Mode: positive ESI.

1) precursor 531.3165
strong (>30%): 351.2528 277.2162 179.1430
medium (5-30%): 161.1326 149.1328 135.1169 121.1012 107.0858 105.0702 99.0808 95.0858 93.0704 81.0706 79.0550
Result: A weak lead: MGMG 18:3;O, C27H46O10, [M+H]+. (p = 0.51). Retention time: 299 s.
Peak assignments: 79.0550: C6H7+; 81.0706: C6H9+; 93.0704: C7H9+; 95.0858: C7H11+; 99.0808: C6H11O+; 105.0702: C8H9+; 107.0858: C8H11+; 121.1012: C9H13+; 135.1169: C10H15+; 149.1328: C11H17+; 161.1326: C12H17+; 179.1430: C12H19O+; 277.2162: C18H29O2+; 351.2528: C21H35O4+ loss of C6H12O6

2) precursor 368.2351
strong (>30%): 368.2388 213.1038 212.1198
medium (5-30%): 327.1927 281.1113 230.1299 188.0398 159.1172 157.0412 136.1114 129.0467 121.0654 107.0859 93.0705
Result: Small ions: 159.1172 C12H15+, 121.0654 C8H9O+, 107.0859 C8H11+, 93.0705 C7H9+. Ranked ion formulas (unconfirmed): C20H35NO3P+ (84% of fragment height). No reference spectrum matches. Retention time: 343 s.

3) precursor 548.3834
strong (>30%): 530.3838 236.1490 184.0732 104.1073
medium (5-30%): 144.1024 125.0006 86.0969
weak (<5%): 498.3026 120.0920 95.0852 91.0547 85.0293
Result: Small ions: 144.1024 C7H14NO2+, 104.1073 C5H14NO+, 86.0969 C5H12N+. No confident formula. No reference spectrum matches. Retention time: 374 s.

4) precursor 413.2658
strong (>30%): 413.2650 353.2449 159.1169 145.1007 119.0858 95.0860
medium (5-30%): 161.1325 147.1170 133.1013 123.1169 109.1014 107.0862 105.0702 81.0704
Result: C24H38NaO4+; most likely C24H38O4 as [M+Na]+. No structure assigned. (p = 0.88). Retention time: 539 s.
Peak assignments: 81.0704: C6H9+; 95.0860: C7H11+; 105.0702: C8H9+; 107.0862: C8H11+; 109.1014: C8H13+; 119.0858: C9H11+; 123.1169: C9H15+; 133.1013: C10H13+; 145.1007: C11H13+; 147.1170: C11H15+; 159.1169: C12H15+; 161.1325: C12H17+; 353.2449: C22H34NaO2+ loss of C2H4O2; 413.2650: C24H38NaO4+ (precursor)

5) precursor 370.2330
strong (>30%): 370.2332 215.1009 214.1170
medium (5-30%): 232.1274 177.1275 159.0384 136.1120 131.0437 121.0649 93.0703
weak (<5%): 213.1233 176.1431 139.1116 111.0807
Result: Small ions: 136.1120 C9H14N+, 93.0703 C7H9+. No confident formula. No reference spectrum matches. Retention time: 388 s.

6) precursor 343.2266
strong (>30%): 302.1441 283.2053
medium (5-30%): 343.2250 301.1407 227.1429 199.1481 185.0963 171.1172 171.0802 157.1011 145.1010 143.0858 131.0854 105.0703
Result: Composition C22H31O3+; not identified further. (p = 1.00). Retention time: 411 s.
Peak assignments: 105.0703: C8H9+; 131.0854: C10H11+; 143.0858: C11H11+; 145.1010: C11H13+ loss of C11H18O3; 157.1011: C12H13+ loss of C10H18O3; 171.0802: C12H11O+ loss of C10H20O2; 171.1172: C13H15+ loss of C9H16O3; 185.0963: C13H13O+ loss of C9H18O2; 199.1481: C15H19+ loss of C7H12O3; 227.1429: C16H19O+ loss of C6H12O2; 283.2053: C20H27O+ loss of C2H4O2; 343.2250: C22H31O3+ (precursor)

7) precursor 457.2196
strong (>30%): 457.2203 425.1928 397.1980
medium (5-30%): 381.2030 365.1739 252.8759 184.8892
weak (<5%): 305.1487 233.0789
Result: Best ion formula, uncertain: C24H34NaO7+. (p = 0.66). Retention time: 350 s.
Peak assignments: 233.0789: C11H14NaO4+; 381.2030: C22H30NaO4+ loss of C2H4O3; 397.1980: C22H30NaO5+ loss of C2H4O2; 425.1928: C23H30NaO6+ loss of CH4O; 457.2203: C24H34NaO7+ (precursor)
Chance of each structure for C24H34O7 [M+Na]+: Nigakilactone C, COC1=CC(C)C2CC3OC(=O)CC4C(C)C(OC)C(OC(C)=O)C(C2(C)C1=O)C34C 38%; COC(=O)C=C1CCC2C(C(=O)CC3C2(C)CCC(OC(C)=O)C3(C)C(=O)OC)C1C 3%; none of these 59%

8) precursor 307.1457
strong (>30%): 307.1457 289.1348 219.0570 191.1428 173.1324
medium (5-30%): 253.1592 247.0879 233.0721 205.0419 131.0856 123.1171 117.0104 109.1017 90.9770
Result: Mass differences fit H2O to 289.1348. Ranked ion formulas (unconfirmed): C18H24ClO2+ (89% of fragment height). Assuming C18H24ClO2+: main product ions: 289.1348 C18H22ClO+, 253.1592 C18H21O+, 247.0879 C15H16ClO+, 219.0570 C13H12ClO+, 205.0419 C12H10ClO+, 191.1428 C13H19O+, 173.1324 C13H17+, 131.0856 C10H11+, 123.1171 C9H15+, 117.0104 C5H6ClO+, 109.1017 C8H13+. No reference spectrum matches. Retention time: 395 s.

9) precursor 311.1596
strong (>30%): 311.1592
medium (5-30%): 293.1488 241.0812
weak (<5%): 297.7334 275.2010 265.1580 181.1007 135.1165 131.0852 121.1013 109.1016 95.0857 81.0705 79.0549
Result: Best ion formula, uncertain: C15H23N2O5+. This spectrum alone may not be enough to confirm it. Retention time: 312 s.

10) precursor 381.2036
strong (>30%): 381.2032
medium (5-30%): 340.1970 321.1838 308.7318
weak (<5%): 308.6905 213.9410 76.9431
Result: Best ion formula, uncertain: C22H30NaO4+. Retention time: 400 s.

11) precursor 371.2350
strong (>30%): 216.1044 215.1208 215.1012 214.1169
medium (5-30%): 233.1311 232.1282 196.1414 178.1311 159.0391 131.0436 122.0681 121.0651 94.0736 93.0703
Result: Small ions: 121.0651 C8H9O+, 93.0703 C7H9+. No confident formula. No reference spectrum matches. Retention time: 388 s.

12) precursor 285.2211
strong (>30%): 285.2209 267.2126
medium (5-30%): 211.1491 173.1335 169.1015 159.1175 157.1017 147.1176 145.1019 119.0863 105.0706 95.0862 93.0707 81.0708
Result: A weak lead: FA 20:5, C20H30O2, [M+H-H2O]+. (p = 0.69). Retention time: 310 s.
Peak assignments: 81.0708: C6H9+; 93.0707: C7H9+ loss of C13H20O; 95.0862: C7H11+ loss of C13H18O; 105.0706: C8H9+ loss of C12H20O; 119.0863: C9H11+ loss of C11H18O; 145.1019: C11H13+ loss of C9H16O; 147.1176: C11H15+ loss of C9H14O; 157.1017: C12H13+ loss of C8H16O; 159.1175: C12H15+ loss of C8H14O; 169.1015: C13H13+ loss of C7H16O; 173.1335: C13H17+ loss of C7H12O; 211.1491: C16H19+ loss of C4H10O; 267.2126: C20H27+ loss of H2O; 285.2209: C20H29O+ (precursor)

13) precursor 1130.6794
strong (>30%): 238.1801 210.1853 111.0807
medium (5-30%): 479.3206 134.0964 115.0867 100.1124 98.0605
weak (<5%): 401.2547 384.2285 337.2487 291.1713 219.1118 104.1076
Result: Small ions: 134.0964 C9H12N+, 115.0867 C5H11N2O+, 111.0807 C7H11O+, 100.1124 C6H14N+, 98.0605 C5H8NO+. No confident formula. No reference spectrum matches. Retention time: 347 s.

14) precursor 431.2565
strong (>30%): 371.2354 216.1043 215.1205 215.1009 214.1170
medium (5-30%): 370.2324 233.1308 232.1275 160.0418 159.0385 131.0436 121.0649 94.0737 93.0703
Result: Mass differences fit C2H4O2 to 371.2354. Small ions: 93.0703 C7H9+. No confident formula. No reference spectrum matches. Retention time: 387 s.

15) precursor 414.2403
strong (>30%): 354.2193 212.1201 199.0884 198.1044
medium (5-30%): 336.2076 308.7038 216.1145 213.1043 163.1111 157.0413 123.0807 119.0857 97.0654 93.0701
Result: Mass differences fit C2H4O2 to 354.2193. Small ions: 123.0807 C8H11O+, 119.0857 C9H11+, 97.0654 C6H9O+, 93.0701 C7H9+. Ranked ion formulas (unconfirmed): C21H37NO5P+ (89% of fragment height). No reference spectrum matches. Retention time: 370 s.

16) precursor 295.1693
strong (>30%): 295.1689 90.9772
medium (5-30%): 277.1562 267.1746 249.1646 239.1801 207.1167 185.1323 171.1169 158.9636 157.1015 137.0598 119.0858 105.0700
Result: Composition C20H23O2+; not identified further. (p = 1.00). Retention time: 344 s.
Peak assignments: 105.0700: C8H9+ loss of C12H14O2; 119.0858: C9H11+ loss of C11H12O2; 137.0598: C8H9O2+ loss of C12H14; 157.1015: C12H13+ loss of C8H10O2; 171.1169: C13H15+ loss of C7H8O2; 185.1323: C14H17+ loss of C6H6O2; 207.1167: C16H15+ loss of C4H8O2; 239.1801: C18H23+ loss of C2O2; 249.1646: C19H21+ loss of CH2O2; 267.1746: C19H23O+ loss of CO; 295.1689: C20H23O2+ (precursor)

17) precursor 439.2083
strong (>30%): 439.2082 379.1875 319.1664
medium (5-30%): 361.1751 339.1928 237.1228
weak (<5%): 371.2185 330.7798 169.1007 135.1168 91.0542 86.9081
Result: C24H32NaO6+; most likely C24H32O6 as [M+Na]+. No structure assigned. (p = 0.75). Retention time: 365 s.
Peak assignments: 319.1664: C20H24NaO2+ loss of C4H8O4; 339.1928: C20H28NaO3+ loss of C4H4O3; 379.1875: C22H28NaO4+ loss of C2H4O2; 439.2082: C24H32NaO6+ (precursor)

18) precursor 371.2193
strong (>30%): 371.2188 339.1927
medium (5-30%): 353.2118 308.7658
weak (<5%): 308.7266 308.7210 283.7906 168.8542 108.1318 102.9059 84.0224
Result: Best ion formula, uncertain: C21H32NaO4+. (p = 0.77). Retention time: 421 s.
Peak assignments: 339.1927: C20H28NaO3+ loss of CH4O; 371.2188: C21H32NaO4+ (precursor)

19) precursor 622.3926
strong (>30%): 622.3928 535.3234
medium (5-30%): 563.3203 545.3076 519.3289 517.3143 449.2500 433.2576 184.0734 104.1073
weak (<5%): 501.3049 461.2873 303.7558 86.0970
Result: Best ion formula, uncertain: C32H57NNaO9+. Another ion of the same compound would help confirm this. (p = 0.73). Retention time: 292 s.
Peak assignments: 104.1073: C5H14NO+; 184.0734: C10H11NNaO+; 433.2576: C23H38NaO6+ loss of C9H19NO3; 449.2500: C23H38NaO7+ loss of C9H19NO2; 461.2873: C25H42NaO6+ loss of C7H15NO3; 517.3143: C28H46NaO7+ loss of C4H11NO2; 519.3289: C28H48NaO7+ loss of C4H9NO2; 535.3234: C28H48NaO8+ loss of C4H9NO; 563.3203: C29H48NaO9+ loss of C3H9N; 622.3928: C32H57NNaO9+ (precursor)

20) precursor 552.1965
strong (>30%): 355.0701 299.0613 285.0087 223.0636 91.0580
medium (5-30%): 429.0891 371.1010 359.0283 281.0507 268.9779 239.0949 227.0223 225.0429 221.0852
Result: Likely siloxane background ion. (p = 0.95). Retention time: 671 s.

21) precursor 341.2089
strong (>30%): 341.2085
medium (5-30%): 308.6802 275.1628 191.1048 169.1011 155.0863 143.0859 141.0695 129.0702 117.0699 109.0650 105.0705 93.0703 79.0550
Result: Best ion formula, uncertain: C20H30NaO3+. (p = 0.85). Retention time: 314 s.
Peak assignments: 79.0550: C6H7+; 93.0703: C7H9+; 105.0705: C8H9+; 109.0650: C7H9O+; 117.0699: C9H9+; 129.0702: C10H9+; 141.0695: C11H9+; 143.0859: C11H11+ loss of C9H19NaO3; 155.0863: C12H11+ loss of C8H19NaO3; 169.1011: C13H13+ loss of C7H17NaO3; 191.1048: C10H16NaO2+ loss of C10H14O; 275.1628: C15H24NaO3+ loss of C5H6; 341.2085: C20H30NaO3+ (precursor)

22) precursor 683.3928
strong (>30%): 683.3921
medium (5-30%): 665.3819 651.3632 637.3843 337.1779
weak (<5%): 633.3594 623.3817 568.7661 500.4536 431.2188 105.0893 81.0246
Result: Mass differences fit H2O to 665.3819. Ranked ion formulas (unconfirmed): C38H55N2O9+ (68% of fragment height). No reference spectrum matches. Retention time: 552 s.

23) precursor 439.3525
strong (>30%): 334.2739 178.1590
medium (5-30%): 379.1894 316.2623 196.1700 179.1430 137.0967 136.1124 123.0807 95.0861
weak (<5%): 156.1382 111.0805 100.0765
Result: Best ion formula, uncertain: C25H47N2O4+. (p = 0.56). Retention time: 377 s.
Peak assignments: 95.0861: C7H11+; 123.0807: C8H11O+; 136.1124: C9H14N+; 137.0967: C9H13O+; 178.1590: C12H20N+; 179.1430: C12H19O+; 196.1700: C12H22NO+; 334.2739: C21H36NO2+ loss of C4H11NO2

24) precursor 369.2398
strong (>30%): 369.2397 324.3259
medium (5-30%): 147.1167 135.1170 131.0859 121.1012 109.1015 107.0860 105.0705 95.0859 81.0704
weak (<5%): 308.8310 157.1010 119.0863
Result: C22H34NaO3+; most likely C22H34O3 as [M+Na]+. No structure assigned. (p = 0.98). Retention time: 507 s.
Peak assignments: 81.0704: C6H9+; 95.0859: C7H11+; 105.0705: C8H9+; 107.0860: C8H11+; 109.1015: C8H13+; 119.0863: C9H11+; 121.1012: C9H13+; 131.0859: C10H11+; 135.1170: C10H15+; 147.1167: C11H15+; 157.1010: C12H13+; 369.2397: C22H34NaO3+ (precursor)

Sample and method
Organism or sample type: Stachytarpheta cayennensis
MS platform: Q Exactive
Latitude and longitude as deposited: 21.64 N, 158.07 W
Method: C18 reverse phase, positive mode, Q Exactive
Material: plant
Extract: methanol-water (4:1)
Study: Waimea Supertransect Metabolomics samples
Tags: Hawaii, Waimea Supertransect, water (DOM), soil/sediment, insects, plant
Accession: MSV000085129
